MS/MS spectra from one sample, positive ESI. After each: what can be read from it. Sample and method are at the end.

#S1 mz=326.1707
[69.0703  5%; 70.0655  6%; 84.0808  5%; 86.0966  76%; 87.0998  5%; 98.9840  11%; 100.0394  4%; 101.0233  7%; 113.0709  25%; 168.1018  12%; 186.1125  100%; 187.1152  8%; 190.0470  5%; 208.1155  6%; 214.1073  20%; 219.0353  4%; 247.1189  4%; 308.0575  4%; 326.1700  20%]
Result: Ion formula probably C15H24N3O5+. This ion alone may not settle the call. tR 1.5 min.
Annotated peaks: m/z 69.0703 C5H9+; m/z 70.0655 C4H8N+; m/z 84.0808 C5H10N+; m/z 86.0966 C5H12N+; m/z 100.0394 C4H6NO2+; m/z 101.0233 C4H5O3+; m/z 113.0709 C5H9N2O+; m/z 168.1018 C9H14NO2+; m/z 186.1125 C9H16NO3+; m/z 190.0470 C5H8N3O5+; m/z 214.1073 C10H16NO4+; m/z 326.1700 precursor

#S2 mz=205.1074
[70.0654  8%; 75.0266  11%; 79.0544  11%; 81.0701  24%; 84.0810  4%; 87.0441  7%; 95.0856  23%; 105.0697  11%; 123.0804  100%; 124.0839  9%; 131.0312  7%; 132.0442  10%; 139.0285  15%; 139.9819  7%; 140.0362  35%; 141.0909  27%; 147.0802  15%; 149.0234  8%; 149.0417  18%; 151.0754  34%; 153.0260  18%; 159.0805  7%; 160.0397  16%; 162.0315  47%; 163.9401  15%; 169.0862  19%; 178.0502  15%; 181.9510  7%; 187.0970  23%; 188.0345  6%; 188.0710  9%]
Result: C9H17O5+; most likely C9H16O5 as [M+H]+. No structure assigned. tR 1.5 min.
Candidates for C9H16O5 [M+H]+, with the chance of each: 3-hydroxynonanedioic acid, O=C(O)CCCCCC(O)CC(=O)O (in silico): 6%; 4-hydroxynonanedioic acid, O=C(O)CCCCC(O)CCC(=O)O: 6%; none of these: 88%
Annotated peaks: m/z 79.0544 C6H7+; m/z 81.0701 C6H9+; m/z 87.0441 C4H7O2+; m/z 95.0856 C7H11+; m/z 105.0697 C8H9+; m/z 123.0804 C8H11O+ (CH6O4 lost); m/z 141.0909 C8H13O2+ (CH2O2 + H2O lost); m/z 151.0754 C9H11O2+ (3 H2O lost); m/z 169.0862 C9H13O3+ (2 H2O lost); m/z 187.0970 C9H15O4+ (H2O lost)

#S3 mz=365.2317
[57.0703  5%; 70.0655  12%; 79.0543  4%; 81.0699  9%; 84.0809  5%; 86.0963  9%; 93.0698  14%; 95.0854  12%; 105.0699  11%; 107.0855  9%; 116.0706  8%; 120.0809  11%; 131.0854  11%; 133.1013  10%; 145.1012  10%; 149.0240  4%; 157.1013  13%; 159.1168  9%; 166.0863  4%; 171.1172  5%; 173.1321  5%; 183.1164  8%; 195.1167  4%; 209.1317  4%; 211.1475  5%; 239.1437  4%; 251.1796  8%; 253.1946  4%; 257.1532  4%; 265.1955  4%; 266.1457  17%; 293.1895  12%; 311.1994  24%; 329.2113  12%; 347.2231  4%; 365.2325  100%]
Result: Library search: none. Formula: undetermined. Neutral losses: 2 H2O to 329.2113, 3 H2O to 311.1994. Low-mass fragments fit 173.1321 C13H17+, 171.1172 C13H15+, 159.1168 C12H15+, 157.1013 C12H13+, 145.1012 C11H13+, 131.0854 C10H11+, 120.0809 C8H10N+, 116.0706 C5H10NO2+, 107.0855 C8H11+, 105.0699 C8H9+, 95.0854 C7H11+, 93.0698 C7H9+, 86.0963 C5H12N+, 84.0809 C5H10N+, 81.0699 C6H9+, 79.0543 C6H7+, 70.0655 C4H8N+, 57.0703 C4H9+. Possible markers: 120.0809 (phenylalanine immonium), 86.0963 (leucine or isoleucine immonium), 84.0809 (lysine or pipecolate immonium). tR 1.5 min.

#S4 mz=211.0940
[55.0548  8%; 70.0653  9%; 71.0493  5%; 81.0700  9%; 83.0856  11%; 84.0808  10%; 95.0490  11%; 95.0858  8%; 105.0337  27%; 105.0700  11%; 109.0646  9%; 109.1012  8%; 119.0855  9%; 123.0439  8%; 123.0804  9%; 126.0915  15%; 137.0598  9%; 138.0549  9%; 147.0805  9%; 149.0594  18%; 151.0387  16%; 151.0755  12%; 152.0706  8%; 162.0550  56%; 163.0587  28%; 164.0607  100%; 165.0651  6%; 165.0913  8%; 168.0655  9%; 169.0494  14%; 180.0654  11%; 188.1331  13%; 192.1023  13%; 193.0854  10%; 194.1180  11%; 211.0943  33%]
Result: Ion formula probably C9H16NaO4+. This spectrum alone may not be enough to confirm it. Much of the strong signal is not assigned to this ion. tR 1.5 min.

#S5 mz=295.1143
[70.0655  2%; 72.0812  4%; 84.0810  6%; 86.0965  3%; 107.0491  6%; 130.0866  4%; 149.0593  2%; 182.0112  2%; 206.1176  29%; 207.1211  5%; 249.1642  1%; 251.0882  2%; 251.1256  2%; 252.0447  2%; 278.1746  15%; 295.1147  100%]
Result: C11H15N6O4+; most likely C11H14N6O4 as [M+H]+. No structure assigned. This scan alone may not settle the call. tR 1.5 min.
Candidates for C11H14N6O4 [M+H]+, with the chance of each: COC(=O)C(NC(=O)Nc1ncnc2nc[nH]c12)C(C)O (in silico): 15%; none of these: 85%
Annotated peaks: m/z 70.0655 C4H8N+; m/z 72.0812 C4H10N+; m/z 84.0810 C5H10N+; m/z 86.0965 C5H12N+; m/z 107.0491 C7H7O+; m/z 130.0866 C6H12NO2+; m/z 206.1176 C10H14N4O+•; m/z 251.0882 C9H11N6O3+ (C2H4O lost); m/z 251.1256 C10H15N6O2+ (CO2 lost); m/z 295.1147 precursor

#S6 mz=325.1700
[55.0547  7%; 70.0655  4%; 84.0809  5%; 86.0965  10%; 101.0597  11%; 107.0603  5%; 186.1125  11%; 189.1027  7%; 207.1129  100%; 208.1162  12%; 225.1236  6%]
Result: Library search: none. Formula: undetermined. Low-mass fragments fit 107.0603 C6H7N2+, 86.0965 C5H12N+, 84.0809 C5H10N+, 55.0547 C4H7+. tR 1.6 min.

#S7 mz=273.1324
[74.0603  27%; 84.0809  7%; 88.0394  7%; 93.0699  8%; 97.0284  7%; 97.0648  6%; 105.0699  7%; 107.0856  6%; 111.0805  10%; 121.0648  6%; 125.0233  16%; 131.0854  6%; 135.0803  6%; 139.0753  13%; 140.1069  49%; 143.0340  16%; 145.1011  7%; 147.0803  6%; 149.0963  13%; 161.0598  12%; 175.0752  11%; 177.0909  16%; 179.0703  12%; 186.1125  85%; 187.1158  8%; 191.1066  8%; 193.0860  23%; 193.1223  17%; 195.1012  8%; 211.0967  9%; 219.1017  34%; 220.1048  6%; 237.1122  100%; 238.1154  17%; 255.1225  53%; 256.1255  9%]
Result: Ion formula probably C13H21O6+. This ion alone may not settle the call. tR 1.6 min.
Annotated peaks: m/z 93.0699 C7H9+; m/z 97.0284 C5H5O2+; m/z 97.0648 C6H9O+; m/z 105.0699 C8H9+; m/z 107.0856 C8H11+; m/z 111.0805 C7H11O+; m/z 121.0648 C8H9O+; m/z 125.0233 C6H5O3+; m/z 131.0854 C10H11+; m/z 135.0803 C9H11O+; m/z 139.0753 C8H11O2+; m/z 143.0340 C6H7O4+; m/z 145.1011 C11H13+; m/z 147.0803 C10H11O+; m/z 149.0963 C10H13O+; m/z 161.0598 C10H9O2+; m/z 175.0752 C11H11O2+ (C2H10O4 lost); m/z 177.0909 C11H13O2+ (C2H8O4 lost); m/z 179.0703 C10H11O3+ (C3H10O3 lost); m/z 191.1066 C12H15O2+ (CH6O4 lost); m/z 193.0860 C11H13O3+ (C2H8O3 lost); m/z 193.1223 C12H17O2+ (CH4O4 lost); m/z 195.1012 C11H15O3+ (C2H6O3 lost); m/z 211.0967 C11H15O4+ (C2H6O2 lost); m/z 219.1017 C13H15O3+ (3 H2O lost); m/z 237.1122 C13H17O4+ (2 H2O lost); m/z 255.1225 C13H19O5+ (H2O lost)

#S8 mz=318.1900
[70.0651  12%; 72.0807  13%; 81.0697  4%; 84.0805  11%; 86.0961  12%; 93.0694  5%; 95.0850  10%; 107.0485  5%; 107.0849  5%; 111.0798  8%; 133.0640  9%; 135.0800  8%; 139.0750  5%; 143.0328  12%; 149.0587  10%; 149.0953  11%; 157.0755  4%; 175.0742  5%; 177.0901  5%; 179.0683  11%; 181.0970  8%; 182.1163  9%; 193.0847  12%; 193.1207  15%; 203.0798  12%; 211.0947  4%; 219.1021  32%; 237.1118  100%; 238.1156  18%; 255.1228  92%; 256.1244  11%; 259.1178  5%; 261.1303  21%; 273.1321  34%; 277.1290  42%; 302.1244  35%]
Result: Ion formula probably C15H28NO6+. This spectrum alone may not be enough to confirm it. tR 1.6 min.
Annotated peaks: m/z 70.0651 C4H8N+; m/z 72.0807 C4H10N+; m/z 81.0697 C6H9+; m/z 84.0805 C5H10N+; m/z 86.0961 C5H12N+; m/z 93.0694 C7H9+; m/z 95.0850 C7H11+; m/z 107.0485 C7H7O+; m/z 107.0849 C8H11+; m/z 111.0798 C7H11O+; m/z 133.0640 C9H9O+; m/z 135.0800 C9H11O+; m/z 139.0750 C8H11O2+; m/z 149.0953 C10H13O+; m/z 219.1021 C13H15O3+ (C2H13NO3 lost); m/z 237.1118 C13H17O4+ (C2H11NO2 lost); m/z 255.1228 C13H19O5+ (C2H9NO lost); m/z 259.1178 C12H19O6+ (C3H9N lost); m/z 273.1321 C13H21O6+ (C2H7N lost)

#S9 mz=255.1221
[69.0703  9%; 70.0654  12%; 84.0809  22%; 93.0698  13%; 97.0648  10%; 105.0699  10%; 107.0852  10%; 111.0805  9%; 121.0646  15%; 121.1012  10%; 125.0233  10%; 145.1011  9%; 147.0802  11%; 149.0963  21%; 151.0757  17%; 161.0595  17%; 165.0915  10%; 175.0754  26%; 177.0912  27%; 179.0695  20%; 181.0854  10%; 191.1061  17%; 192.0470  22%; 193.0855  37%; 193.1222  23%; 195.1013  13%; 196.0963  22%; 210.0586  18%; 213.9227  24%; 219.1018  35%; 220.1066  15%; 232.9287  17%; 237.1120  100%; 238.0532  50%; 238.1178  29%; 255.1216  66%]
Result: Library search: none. Formula: undetermined. Neutral losses: H2O to 237.1120, 2 H2O to 219.1018, CH2O2 + H2O to 191.1061, C6H10O5 to 93.0698. Low-mass fragments fit 145.1011 C11H13+, 107.0852 C8H11+, 105.0699 C8H9+, 93.0698 C7H9+, 84.0809 C5H10N+, 70.0654 C4H8N+, 69.0703 C5H9+. Possible markers: 84.0809 (lysine or pipecolate immonium). tR 1.6 min.

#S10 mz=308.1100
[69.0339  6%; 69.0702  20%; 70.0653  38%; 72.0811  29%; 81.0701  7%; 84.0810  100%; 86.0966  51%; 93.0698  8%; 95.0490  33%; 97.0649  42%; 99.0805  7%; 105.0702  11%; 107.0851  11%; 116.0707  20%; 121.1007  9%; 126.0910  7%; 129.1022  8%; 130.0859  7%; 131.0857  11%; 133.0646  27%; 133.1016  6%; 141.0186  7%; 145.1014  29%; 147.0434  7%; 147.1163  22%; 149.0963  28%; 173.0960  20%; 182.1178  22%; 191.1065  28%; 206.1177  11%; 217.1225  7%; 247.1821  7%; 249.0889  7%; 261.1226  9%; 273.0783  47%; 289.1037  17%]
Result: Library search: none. Formula candidates: C16H16F2NO3+ (score 0.24, explains 96%). Low-mass fragments fit 131.0857 C10H11+, 116.0707 C5H10NO2+, 107.0851 C8H11+, 105.0702 C8H9+, 93.0698 C7H9+, 86.0966 C5H12N+, 84.0810 C5H10N+, 81.0701 C6H9+, 72.0811 C4H10N+, 70.0653 C4H8N+, 69.0702 C5H9+, 69.0339 C4H5O+. Possible markers: 86.0966 (leucine or isoleucine immonium), 84.0810 (lysine or pipecolate immonium), 70.0653 (proline immonium). tR 1.6 min.

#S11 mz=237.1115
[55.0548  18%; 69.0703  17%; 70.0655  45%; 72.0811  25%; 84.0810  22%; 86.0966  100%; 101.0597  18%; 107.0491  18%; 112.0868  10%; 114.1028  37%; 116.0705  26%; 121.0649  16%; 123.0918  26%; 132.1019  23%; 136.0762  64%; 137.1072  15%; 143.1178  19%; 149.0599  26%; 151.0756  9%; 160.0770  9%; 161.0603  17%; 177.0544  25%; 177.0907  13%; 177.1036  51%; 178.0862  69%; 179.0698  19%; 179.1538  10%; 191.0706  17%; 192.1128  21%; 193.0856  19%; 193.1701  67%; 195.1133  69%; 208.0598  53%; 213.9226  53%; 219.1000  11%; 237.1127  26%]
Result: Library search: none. Formula: undetermined. Neutral losses: H2O to 219.1000, C2H6O to 191.0706, C2H4O2 to 177.0907. Low-mass fragments fit 116.0705 C5H10NO2+, 86.0966 C5H12N+, 84.0810 C5H10N+, 72.0811 C4H10N+, 70.0655 C4H8N+, 69.0703 C5H9+, 55.0548 C4H7+. Possible markers: 86.0966 (leucine or isoleucine immonium), 84.0810 (lysine or pipecolate immonium), 70.0655 (proline immonium). tR 1.6 min.

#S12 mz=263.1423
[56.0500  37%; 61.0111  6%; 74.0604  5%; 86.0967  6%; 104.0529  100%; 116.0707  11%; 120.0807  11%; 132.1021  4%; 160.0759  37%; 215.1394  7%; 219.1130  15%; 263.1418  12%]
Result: C11H23N2O3S+; most likely C11H22N2O3S as [M+H]+. No structure assigned. Likely class: Carboxylic acids and derivatives. tR 1.6 min.
Candidates for C11H22N2O3S [M+H]+, with the chance of each: methionylisoleucine, CCC(C)C(NC(=O)C(N)CCSC)C(=O)O: 30%; Met-Leu, CSCCC(N)C(=O)NC(CC(C)C)C(=O)O: 17%; none of these: 53%
Annotated peaks: m/z 56.0500 C3H6N+; m/z 61.0111 C2H5S+; m/z 74.0604 C3H8NO+; m/z 86.0967 C5H12N+; m/z 104.0529 C4H10NS+; m/z 116.0707 C5H10NO2+; m/z 120.0807 C8H10N+; m/z 132.1021 C6H14NO2+; m/z 215.1394 C10H19N2O3+ (CH4S lost); m/z 263.1418 precursor

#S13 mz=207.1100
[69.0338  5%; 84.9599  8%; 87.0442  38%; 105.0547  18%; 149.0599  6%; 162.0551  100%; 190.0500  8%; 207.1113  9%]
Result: The ion is C9H16N2NaO2+. This ion alone may not settle the call. Much of the strong signal is not assigned to this ion. tR 1.6 min.

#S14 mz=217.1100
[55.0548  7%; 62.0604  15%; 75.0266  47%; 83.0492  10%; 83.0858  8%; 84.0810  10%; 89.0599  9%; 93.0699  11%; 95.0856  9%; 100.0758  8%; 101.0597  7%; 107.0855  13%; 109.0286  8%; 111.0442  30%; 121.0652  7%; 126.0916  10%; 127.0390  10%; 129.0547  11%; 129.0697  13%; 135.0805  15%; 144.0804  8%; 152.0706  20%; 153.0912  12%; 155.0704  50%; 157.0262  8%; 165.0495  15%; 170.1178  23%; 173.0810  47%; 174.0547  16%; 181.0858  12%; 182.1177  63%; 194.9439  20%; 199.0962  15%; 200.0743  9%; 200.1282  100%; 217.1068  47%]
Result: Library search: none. Formula: undetermined. Low-mass fragments fit 144.0804 C10H10N+, 107.0855 C8H11+, 95.0856 C7H11+, 93.0699 C7H9+, 84.0810 C5H10N+, 83.0858 C6H11+, 62.0604 C2H8NO+, 55.0548 C4H7+. tR 1.6 min.

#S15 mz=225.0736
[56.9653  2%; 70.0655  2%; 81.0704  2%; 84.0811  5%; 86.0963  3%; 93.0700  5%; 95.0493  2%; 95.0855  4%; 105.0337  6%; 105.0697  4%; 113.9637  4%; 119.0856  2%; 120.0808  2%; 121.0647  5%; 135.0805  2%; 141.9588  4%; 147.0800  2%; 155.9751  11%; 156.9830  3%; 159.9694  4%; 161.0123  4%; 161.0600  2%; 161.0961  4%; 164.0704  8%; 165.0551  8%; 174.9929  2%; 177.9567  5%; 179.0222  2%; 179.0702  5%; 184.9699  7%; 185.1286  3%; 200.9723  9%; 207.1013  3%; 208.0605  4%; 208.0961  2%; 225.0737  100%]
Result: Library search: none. Formula: undetermined. Low-mass fragments fit 120.0808 C8H10N+, 105.0697 C8H9+, 95.0855 C7H11+, 93.0700 C7H9+, 81.0704 C6H9+, 70.0655 C4H8N+. Possible markers: 120.0808 (phenylalanine immonium), 70.0655 (proline immonium). tR 1.6 min.

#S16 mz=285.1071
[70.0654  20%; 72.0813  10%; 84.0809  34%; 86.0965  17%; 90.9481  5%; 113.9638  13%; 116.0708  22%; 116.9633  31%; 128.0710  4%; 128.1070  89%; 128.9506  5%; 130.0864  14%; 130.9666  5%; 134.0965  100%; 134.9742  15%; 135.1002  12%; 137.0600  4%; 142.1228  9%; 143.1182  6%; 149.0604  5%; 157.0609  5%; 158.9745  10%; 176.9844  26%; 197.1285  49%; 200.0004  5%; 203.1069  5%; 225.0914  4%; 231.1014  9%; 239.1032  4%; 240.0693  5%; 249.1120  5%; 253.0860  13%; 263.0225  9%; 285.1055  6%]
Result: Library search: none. Formula candidates: C12H17N2O6+ (score 0.38, explains 63%). Low-mass fragments fit 143.1182 C7H15N2O+, 134.0965 C9H12N+, 116.0708 C5H10NO2+, 86.0965 C5H12N+, 84.0809 C5H10N+, 72.0813 C4H10N+, 70.0654 C4H8N+. Possible markers: 86.0965 (leucine or isoleucine immonium), 84.0809 (lysine or pipecolate immonium), 70.0654 (proline immonium). tR 1.7 min.

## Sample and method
Organism: Rattus norvegicus
Acquired on: Q Exactive
Study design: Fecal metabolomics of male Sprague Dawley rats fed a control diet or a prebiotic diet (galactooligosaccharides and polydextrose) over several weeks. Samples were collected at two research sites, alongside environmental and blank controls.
Material: feces
Project: ONR RatStudy
Repository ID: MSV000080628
